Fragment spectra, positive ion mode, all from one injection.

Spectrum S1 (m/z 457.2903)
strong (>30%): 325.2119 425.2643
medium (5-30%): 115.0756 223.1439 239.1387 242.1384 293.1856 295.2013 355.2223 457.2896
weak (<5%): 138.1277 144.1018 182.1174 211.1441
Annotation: Best ion formula, uncertain: C23H41N2O7+. tR 6.7 min.
Annotated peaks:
- 115.0756 = C6H11O2+
- 138.1277 = C9H16N+
- 223.1439 = C12H19N2O2+
- 239.1387 = C12H19N2O3+
- 242.1384 = C12H20NO4+
- 293.1856 = C16H25N2O3+
- 295.2013 = C16H27N2O3+
- 325.2119 = C17H29N2O4+
- 355.2223 = C18H31N2O5+
- 425.2643 = C22H37N2O6+
- 457.2896 = precursor

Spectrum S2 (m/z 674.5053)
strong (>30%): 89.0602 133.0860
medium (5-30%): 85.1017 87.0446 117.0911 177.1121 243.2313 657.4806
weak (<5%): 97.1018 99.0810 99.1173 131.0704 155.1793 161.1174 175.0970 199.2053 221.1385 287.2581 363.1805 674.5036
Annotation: [M+NH4]+ of C33H68O12; a weak lead is CCCCCCCCCCCOCCOCCOCCOCCOCCOCCOCCOCCOCCOCCOCCO or something close to it. tR 6.8 min.
Annotated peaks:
- 85.1017 = C6H13+
- 87.0446 = C4H7O2+
- 89.0602 = C4H9O2+
- 99.0810 = C6H11O+
- 99.1173 = C7H15+
- 117.0911 = C6H13O2+
- 133.0860 = C6H13O3+
- 177.1121 = C8H17O4+
- 243.2313 = C15H31O2+
- 287.2581 = C17H35O3+
- 657.4806 = C33H69O12+
- 674.5036 = precursor
Structure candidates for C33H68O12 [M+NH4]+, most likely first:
- CCCCCCCCCCCOCCOCCOCCOCCOCCOCCOCCOCCOCCOCCOCCO: 0.62
- none of these: 0.38

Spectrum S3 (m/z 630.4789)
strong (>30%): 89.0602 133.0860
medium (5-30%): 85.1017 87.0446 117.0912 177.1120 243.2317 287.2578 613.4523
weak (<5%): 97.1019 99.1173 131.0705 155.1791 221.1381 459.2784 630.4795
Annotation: [M+NH4]+ of C31H64O11; a weak lead is CCCCCCCCCCCOCCOCCOCCOCCOCCOCCOCCOCCOCCOCCO or something close to it. tR 6.8 min.
Annotated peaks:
- 85.1017 = C6H13+
- 87.0446 = C4H7O2+
- 89.0602 = C4H9O2+
- 117.0912 = C6H13O2+
- 133.0860 = C6H13O3+
- 177.1120 = C8H17O4+
- 243.2317 = C15H31O2+
- 287.2578 = C17H35O3+
- 613.4523 = C31H65O11+
- 630.4795 = precursor
Structure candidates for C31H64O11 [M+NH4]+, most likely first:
- CCCCCCCCCCCOCCOCCOCCOCCOCCOCCOCCOCCOCCOCCO: 0.58
- none of these: 0.42

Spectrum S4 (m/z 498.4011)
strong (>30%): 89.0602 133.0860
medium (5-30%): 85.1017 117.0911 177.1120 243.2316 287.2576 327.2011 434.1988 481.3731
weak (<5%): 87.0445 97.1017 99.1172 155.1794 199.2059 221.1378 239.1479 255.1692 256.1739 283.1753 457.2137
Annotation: [M+NH4]+ of C25H52O8; a weak lead is CCCCCCCCCCCOCCOCCOCCOCCOCCOCCOCCO or something close to it. tR 6.8 min.
Annotated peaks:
- 85.1017 = C6H13+
- 89.0602 = C4H9O2+
- 117.0911 = C6H13O2+
- 133.0860 = C6H13O3+
- 177.1120 = C8H17O4+
- 243.2316 = C15H31O2+
- 327.2011 = C14H31O8+
- 481.3731 = C25H53O8+
Structure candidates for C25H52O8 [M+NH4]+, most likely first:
- CCCCCCCCCCCOCCOCCOCCOCCOCCOCCOCCO: 0.55
- none of these: 0.45

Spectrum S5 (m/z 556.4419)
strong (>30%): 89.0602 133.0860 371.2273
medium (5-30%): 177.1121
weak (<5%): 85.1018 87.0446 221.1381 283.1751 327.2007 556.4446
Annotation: [M+NH4]+ of C28H58O9; probably Octaethylene glycol monododecyl ether, CCCCCCCCCCCCOCCOCCOCCOCCOCCOCCOCCOCCO or a near isomer. tR 6.8 min.
Annotated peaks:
- 89.0602 = C4H9O2+
- 133.0860 = C6H13O3+
- 177.1121 = C8H17O4+
- 283.1751 = C12H27O7+
- 371.2273 = C16H35O9+
- 556.4446 = precursor
Structure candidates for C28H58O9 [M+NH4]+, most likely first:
- Octaethylene glycol monododecyl ether, CCCCCCCCCCCCOCCOCCOCCOCCOCCOCCOCCOCCO: 0.75
- none of these: 0.25

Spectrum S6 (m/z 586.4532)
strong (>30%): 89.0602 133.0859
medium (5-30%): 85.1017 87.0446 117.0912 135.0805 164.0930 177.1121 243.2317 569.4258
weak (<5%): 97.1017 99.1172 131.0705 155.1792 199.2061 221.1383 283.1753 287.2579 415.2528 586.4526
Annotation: [M+NH4]+ of C29H60O10; a weak lead is CCCCCCCCCCCOCCOCCOCCOCCOCCOCCOCCOCCOCCO or something close to it. tR 6.8 min.
Annotated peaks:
- 85.1017 = C6H13+
- 87.0446 = C4H7O2+
- 89.0602 = C4H9O2+
- 99.1172 = C7H15+
- 117.0912 = C6H13O2+
- 133.0859 = C6H13O3+
- 135.0805 = C9H11O+
- 177.1121 = C8H17O4+
- 243.2317 = C15H31O2+
- 287.2579 = C17H35O3+
- 569.4258 = C29H61O10+
- 586.4526 = precursor
Structure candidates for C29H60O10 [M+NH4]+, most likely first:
- CCCCCCCCCCCOCCOCCOCCOCCOCCOCCOCCOCCOCCO: 0.60
- none of these: 0.40

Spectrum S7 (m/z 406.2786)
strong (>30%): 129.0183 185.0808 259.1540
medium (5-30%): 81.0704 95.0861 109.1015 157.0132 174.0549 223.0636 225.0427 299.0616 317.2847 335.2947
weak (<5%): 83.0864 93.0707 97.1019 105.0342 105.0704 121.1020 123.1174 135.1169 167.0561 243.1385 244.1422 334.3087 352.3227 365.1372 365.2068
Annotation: [M+NH4]+ of C20H36O7; a weak lead is CCCCCCOC(=O)C(O)(CC(=O)OCCCC)CC(=O)OCCCC or something close to it. Likely class: Carboxylic acids and derivatives. tR 6.8 min.
Annotated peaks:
- 81.0704 = C6H9+
- 83.0864 = C6H11+
- 95.0861 = C7H11+
- 109.1015 = C8H13+
- 121.1020 = C9H13+
- 129.0183 = C5H5O4+
- 157.0132 = C6H5O5+
- 174.0549 = C10H8NO2+
- 185.0808 = C9H13O4+
- 259.1540 = C13H23O5+
Structure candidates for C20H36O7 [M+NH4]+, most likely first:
- CCCCCCOC(=O)C(O)(CC(=O)OCCCC)CC(=O)OCCCC: 0.08
- CCCCCCOC(=O)CC(O)(CC(=O)OCCCC)C(=O)OCCCC (in silico): 0.04
- none of these: 0.88

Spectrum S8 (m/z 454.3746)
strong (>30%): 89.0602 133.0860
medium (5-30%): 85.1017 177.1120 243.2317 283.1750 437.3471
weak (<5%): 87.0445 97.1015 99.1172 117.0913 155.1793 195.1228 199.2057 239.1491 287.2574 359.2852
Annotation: [M+NH4]+ of C23H48O7; a weak lead is CCCCCCCCCCCOCCOCCOCCOCCOCCOCCO or something close to it. tR 6.8 min.
Annotated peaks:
- 85.1017 = C6H13+
- 89.0602 = C4H9O2+
- 133.0860 = C6H13O3+
- 177.1120 = C8H17O4+
- 243.2317 = C15H31O2+
- 283.1750 = C12H27O7+
- 437.3471 = C23H49O7+
Structure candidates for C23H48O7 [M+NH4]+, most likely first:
- CCCCCCCCCCCOCCOCCOCCOCCOCCOCCO: 0.66
- none of these: 0.34

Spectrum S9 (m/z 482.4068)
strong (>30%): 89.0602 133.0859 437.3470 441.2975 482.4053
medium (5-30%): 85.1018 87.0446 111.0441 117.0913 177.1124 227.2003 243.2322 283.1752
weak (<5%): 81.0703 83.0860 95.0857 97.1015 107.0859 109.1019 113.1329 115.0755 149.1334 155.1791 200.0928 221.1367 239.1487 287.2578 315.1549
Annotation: C25H56NO7+; most likely C25H52O7 as [M+NH4]+. No structure assigned. tR 6.8 min.
Annotated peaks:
- 83.0860 = C6H11+
- 85.1018 = C6H13+
- 87.0446 = C4H7O2+
- 111.0441 = C6H7O2+
- 117.0913 = C6H13O2+
- 227.2003 = C14H27O2+
- 243.2322 = C15H31O2+
- 283.1752 = C12H27O7+
- 437.3470 = C23H49O7+
- 482.4053 = precursor
Structure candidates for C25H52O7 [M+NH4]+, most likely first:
- CCCCCCCCCCCCCOCCOCCOCCOCCOCCOCCO: 0.22
- CCCCCCCCCCCC(C)OCCOCCOCCOCCOCCOCCO (in silico): 0.06
- none of these: 0.72

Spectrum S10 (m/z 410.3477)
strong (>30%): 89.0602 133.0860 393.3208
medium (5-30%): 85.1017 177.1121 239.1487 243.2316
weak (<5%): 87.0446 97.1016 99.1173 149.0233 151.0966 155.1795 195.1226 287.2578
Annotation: [M+NH4]+ of C21H44O6; a weak lead is 2-[2-[2-[2-(2-undecoxyethoxy)ethoxy]ethoxy]ethoxy]ethanol, CCCCCCCCCCCOCCOCCOCCOCCOCCO or something close to it. tR 6.8 min.
Annotated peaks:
- 85.1017 = C6H13+
- 151.0966 = C6H15O4+
- 239.1487 = C10H23O6+
- 393.3208 = C21H45O6+
Structure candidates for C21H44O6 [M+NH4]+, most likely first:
- 2-[2-[2-[2-(2-undecoxyethoxy)ethoxy]ethoxy]ethoxy]ethanol, CCCCCCCCCCCOCCOCCOCCOCCOCCO: 0.66
- CC(C)CCCCCCCCOCCOCCOCCOCCOCCO: 0.05
- none of these: 0.29

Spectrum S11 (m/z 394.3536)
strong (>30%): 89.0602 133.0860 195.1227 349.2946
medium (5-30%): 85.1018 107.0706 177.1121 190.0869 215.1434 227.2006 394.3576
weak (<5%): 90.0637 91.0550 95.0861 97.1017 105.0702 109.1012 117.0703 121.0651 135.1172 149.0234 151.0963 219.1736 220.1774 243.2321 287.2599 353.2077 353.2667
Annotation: [M+NH4]+ of C21H44O5; a weak lead is 2-[2-[2-(2-tridecoxyethoxy)ethoxy]ethoxy]ethanol, CCCCCCCCCCCCCOCCOCCOCCOCCO or something close to it. Likely class: Organooxygen compounds. tR 6.8 min.
Annotated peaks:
- 85.1018 = C6H13+
- 107.0706 = C4H11O3+
- 151.0963 = C6H15O4+
- 195.1227 = C8H19O5+
- 349.2946 = C19H41O5+
Structure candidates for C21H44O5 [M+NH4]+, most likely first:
- 2-[2-[2-(2-tridecoxyethoxy)ethoxy]ethoxy]ethanol, CCCCCCCCCCCCCOCCOCCOCCOCCO: 0.41
- none of these: 0.59

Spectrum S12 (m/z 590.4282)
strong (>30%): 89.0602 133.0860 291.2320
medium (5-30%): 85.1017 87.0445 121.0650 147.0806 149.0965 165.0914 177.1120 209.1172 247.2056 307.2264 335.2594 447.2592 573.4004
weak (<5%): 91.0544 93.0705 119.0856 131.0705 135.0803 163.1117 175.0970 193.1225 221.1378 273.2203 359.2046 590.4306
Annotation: [M+NH4]+ of C31H56O9; a weak lead is CCCCCCCCCc1ccc(OCCOCCOCCOCCOCCOCCOCCOCCO)cc1 or something close to it. tR 6.8 min.
Annotated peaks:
- 85.1017 = C6H13+
- 87.0445 = C4H7O2+
- 121.0650 = C8H9O+
- 135.0803 = C9H11O+
- 147.0806 = C10H11O+
- 149.0965 = C10H13O+
- 163.1117 = C11H15O+
- 165.0914 = C10H13O2+
- 209.1172 = C12H17O3+
- 247.2056 = C17H27O+
- 291.2320 = C19H31O2+
- 307.2264 = C19H31O3+
- 447.2592 = C22H39O9+
- 573.4004 = C31H57O9+
- 590.4306 = precursor
Structure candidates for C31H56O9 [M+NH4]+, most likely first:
- CCCCCCCCCc1ccc(OCCOCCOCCOCCOCCOCCOCCOCCO)cc1: 0.30
- CCCCCCC(C)(C)c1ccc(OCCOCCOCCOCCOCCOCCOCCOCCO)cc1: 0.20
- none of these: 0.50

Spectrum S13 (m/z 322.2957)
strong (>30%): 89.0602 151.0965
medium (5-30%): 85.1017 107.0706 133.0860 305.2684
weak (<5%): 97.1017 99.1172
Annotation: [M+NH4]+ of C17H36O4; a weak lead is 2-[2-(2-undecoxyethoxy)ethoxy]ethanol, CCCCCCCCCCCOCCOCCOCCO or something close to it. tR 6.8 min.
Annotated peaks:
- 85.1017 = C6H13+
- 107.0706 = C4H11O3+
- 151.0965 = C6H15O4+
- 305.2684 = C17H37O4+
Structure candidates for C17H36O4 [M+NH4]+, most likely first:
- 2-[2-(2-undecoxyethoxy)ethoxy]ethanol, CCCCCCCCCCCOCCOCCOCCO: 0.69
- 2-[2-[2-(9-methyldecoxy)ethoxy]ethoxy]ethanol, CC(C)CCCCCCCCOCCOCCOCCO: 0.07
- none of these: 0.24

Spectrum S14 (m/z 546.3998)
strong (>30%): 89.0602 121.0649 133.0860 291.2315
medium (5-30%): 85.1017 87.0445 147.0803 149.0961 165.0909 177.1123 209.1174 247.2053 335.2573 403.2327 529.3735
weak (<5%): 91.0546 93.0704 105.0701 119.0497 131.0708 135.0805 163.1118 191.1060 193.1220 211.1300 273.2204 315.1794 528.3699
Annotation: [M+NH4]+ of C29H52O8; a weak lead is CCCCCCCCCc1ccc(OCCOCCOCCOCCOCCOCCOCCO)cc1 or something close to it. tR 6.9 min.
Annotated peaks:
- 85.1017 = C6H13+
- 87.0445 = C4H7O2+
- 93.0704 = C7H9+
- 121.0649 = C8H9O+
- 147.0803 = C10H11O+
- 149.0961 = C10H13O+
- 165.0909 = C10H13O2+
- 191.1060 = C12H15O2+
- 209.1174 = C12H17O3+
- 247.2053 = C17H27O+
- 291.2315 = C19H31O2+
- 403.2327 = C20H35O8+
- 529.3735 = C29H53O8+
Structure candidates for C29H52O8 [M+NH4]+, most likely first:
- CCCCCCCCCc1ccc(OCCOCCOCCOCCOCCOCCOCCO)cc1: 0.22
- CCCCCCC(C)(C)c1ccc(OCCOCCOCCOCCOCCOCCOCCO)cc1: 0.18
- none of these: 0.60

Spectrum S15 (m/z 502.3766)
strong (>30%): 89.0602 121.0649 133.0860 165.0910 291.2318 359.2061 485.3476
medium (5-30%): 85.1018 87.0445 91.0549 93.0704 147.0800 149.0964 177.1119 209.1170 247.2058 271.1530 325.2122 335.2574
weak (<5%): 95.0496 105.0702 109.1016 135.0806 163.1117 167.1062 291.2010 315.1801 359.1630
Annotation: [M+NH4]+ of C27H48O7; a weak lead is CCCCCCCCCc1ccc(OCCOCCOCCOCCOCCOCCO)cc1 or something close to it. tR 6.9 min.
Annotated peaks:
- 85.1018 = C6H13+
- 87.0445 = C4H7O2+
- 91.0549 = C7H7+
- 93.0704 = C7H9+
- 121.0649 = C8H9O+
- 135.0806 = C9H11O+
- 147.0800 = C10H11O+
- 149.0964 = C10H13O+
- 163.1117 = C11H15O+
- 165.0910 = C10H13O2+
- 209.1170 = C12H17O3+
- 247.2058 = C17H27O+
- 271.1530 = C14H23O5+
- 315.1801 = C16H27O6+
- 359.2061 = C18H31O7+
- 485.3476 = C27H49O7+
Structure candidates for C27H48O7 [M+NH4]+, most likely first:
- CCCCCCC(C)(C)c1ccc(OCCOCCOCCOCCOCCOCCO)cc1: 0.21
- CCCCCCCCCc1ccc(OCCOCCOCCOCCOCCOCCO)cc1: 0.14
- none of these: 0.65

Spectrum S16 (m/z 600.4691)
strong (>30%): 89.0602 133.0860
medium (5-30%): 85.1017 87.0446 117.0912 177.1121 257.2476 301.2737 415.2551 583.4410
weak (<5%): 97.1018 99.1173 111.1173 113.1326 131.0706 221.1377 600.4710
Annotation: [M+NH4]+ of C30H62O10; a weak lead is CCCCCCCCCCOCC(C)OCC(C)OCCOCCOCCOCCOCCOCCOCCO or something close to it. Likely class: Organooxygen compounds. tR 6.9 min.
Annotated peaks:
- 85.1017 = C6H13+
- 87.0446 = C4H7O2+
- 89.0602 = C4H9O2+
- 117.0912 = C6H13O2+
- 133.0860 = C6H13O3+
- 177.1121 = C8H17O4+
- 257.2476 = C16H33O2+
- 301.2737 = C18H37O3+
- 415.2551 = C18H39O10+
- 583.4410 = C30H63O10+
- 600.4710 = precursor
Structure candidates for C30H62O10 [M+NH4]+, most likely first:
- CCCCCCCCCCOCC(C)OCC(C)OCCOCCOCCOCCOCCOCCOCCO: 0.50
- Polidocanol, CCCCCCCCCCCCOCCOCCOCCOCCOCCOCCOCCOCCOCCO: 0.03
- none of these: 0.47

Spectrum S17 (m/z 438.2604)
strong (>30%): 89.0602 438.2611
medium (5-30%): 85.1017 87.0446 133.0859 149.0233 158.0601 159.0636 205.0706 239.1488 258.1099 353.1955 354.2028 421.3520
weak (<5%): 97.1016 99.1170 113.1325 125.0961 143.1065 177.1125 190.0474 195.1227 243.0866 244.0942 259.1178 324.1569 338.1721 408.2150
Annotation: Tentatively Piericidin-A1-CD, CC=C(C)C(O)C(C)C=C(C)C=CCC(C)=CCc1[nH]c(OC)c(OC)c(=O)c1C (C25H37NO4, [M+Na]+). Likely class: Prenol lipids. A better scan would help confirm this. tR 6.9 min.
Annotated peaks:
- 85.1017 = C6H13+
- 87.0446 = C4H7O2+
- 97.1016 = C7H13+
- 99.1170 = C7H15+
- 113.1325 = C8H17+
- 125.0961 = C8H13O+
- 143.1065 = C8H15O2+
- 149.0233 = C8H5O3+
- 158.0601 = C10H8NO+
- 159.0636 = C5H12NaO4+
- 190.0474 = C8H9NNaO3+
- 205.0706 = C9H12NNaO3+•
- 244.0942 = C12H15NNaO3+
- 258.1099 = C13H17NNaO3+
- 324.1569 = C18H23NNaO3+
- 338.1721 = C19H25NNaO3+
- 353.1955 = C20H28NNaO3+•
- 354.2028 = C20H29NNaO3+
- 408.2150 = C23H31NNaO4+
- 438.2611 = precursor
Structure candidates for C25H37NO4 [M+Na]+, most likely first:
- Piericidin-A1-CD, CC=C(C)C(O)C(C)C=C(C)C=CCC(C)=CCc1[nH]c(OC)c(OC)c(=O)c1C: 0.64
- CC=C(C)C(O)C(C)C=CC(C)=CCC(C)=CCc1[nH]c(OC)c(OC)c(=O)c1C: 0.07
- CC=CC(OC)C(C)C=C(C)C=CCC(C)=CCc1[nH]c(OC)c(OC)c(=O)c1C: 0.04
- none of these: 0.25

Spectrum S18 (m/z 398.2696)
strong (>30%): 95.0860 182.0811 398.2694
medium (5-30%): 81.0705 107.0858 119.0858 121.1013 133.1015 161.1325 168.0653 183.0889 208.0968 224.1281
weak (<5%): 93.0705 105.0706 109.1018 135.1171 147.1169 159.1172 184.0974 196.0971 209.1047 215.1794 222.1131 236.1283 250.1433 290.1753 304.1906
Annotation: [M+H-H2O]+ of C25H37NO4; probably Piericidin-A1-CD, CC=C(C)C(O)C(C)C=C(C)C=CCC(C)=CCc1[nH]c(OC)c(OC)c(=O)c1C or a near isomer. tR 7.0 min.
Annotated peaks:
- 81.0705 = C6H9+
- 93.0705 = C7H9+
- 95.0860 = C7H11+
- 105.0706 = C8H9+
- 107.0858 = C8H11+
- 109.1018 = C8H13+
- 119.0858 = C9H11+
- 121.1013 = C9H13+
- 133.1015 = C10H13+
- 135.1171 = C10H15+
- 147.1169 = C11H15+
- 159.1172 = C12H15+
- 161.1325 = C12H17+
- 168.0653 = C8H10NO3+
- 182.0811 = C9H12NO3+
- 183.0889 = C9H13NO3+•
- 184.0974 = C9H14NO3+
- 196.0971 = C10H14NO3+
- 208.0968 = C11H14NO3+
- 215.1794 = C16H23+
- 222.1131 = C12H16NO3+
- 224.1281 = C12H18NO3+
- 236.1283 = C13H18NO3+
- 250.1433 = C14H20NO3+
- 290.1753 = C17H24NO3+
- 304.1906 = C18H26NO3+
- 398.2694 = precursor
Structure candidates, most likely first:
- Piericidin-A1-CD, CC=C(C)C(O)C(C)C=C(C)C=CCC(C)=CCc1[nH]c(OC)c(OC)c(=O)c1C as [M+H-H2O]+: 0.34
- CC=C(C)C(O)C(C)C=CC(C)=CCC(C)=CCc1[nH]c(OC)c(OC)c(=O)c1C as [M+H-H2O]+: 0.08
- COc1[nH]c(CC=C(C)CC=CC(C)=CC(C)C=C(C)C(C)O)c(C)c(=O)c1OC as [M+H-H2O]+: 0.07
- COc1[nH]c(CC=C(C)CC=CC(C)=CC(C)C=CC(C)OC)c(C)c(=O)c1OC as [M+H-H2O]+: 0.06
- CC=C(C)C=C(C)C=C(C)C=CCC(C)=CCc1[nH]c(OC)c(OC)c(=O)c1C as [M+H]+ (in silico): 0.03
- none of these: 0.42

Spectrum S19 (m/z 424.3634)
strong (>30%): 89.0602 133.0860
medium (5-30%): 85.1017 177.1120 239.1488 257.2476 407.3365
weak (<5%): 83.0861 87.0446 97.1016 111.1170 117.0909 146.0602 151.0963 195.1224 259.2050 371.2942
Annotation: [M+NH4]+ of C22H46O6; a weak lead is Laureth-5, CCCCCCCCCCCCOCCOCCOCCOCCOCCO or something close to it. Likely class: Organooxygen compounds. tR 7.0 min.
Annotated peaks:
- 85.1017 = C6H13+
- 151.0963 = C6H15O4+
- 239.1488 = C10H23O6+
- 407.3365 = C22H47O6+
Structure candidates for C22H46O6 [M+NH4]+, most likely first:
- Laureth-5, CCCCCCCCCCCCOCCOCCOCCOCCOCCO: 0.68
- none of these: 0.32

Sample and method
The study covers: Streptomyces, Micromonospora, Actinomadura, Verrucosispora
Mass spectrometer: Q Exactive
Extract: ethyl acetate
Material: bacterial culture crude extract
Medium: medium A1
Time: 7 days
Strain: PTE-027
Method: Q Exactive, C18, positive mode
Study: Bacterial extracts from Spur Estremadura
Keywords: Spur Estremadura, Bacteria, Marine bacteria
Accession: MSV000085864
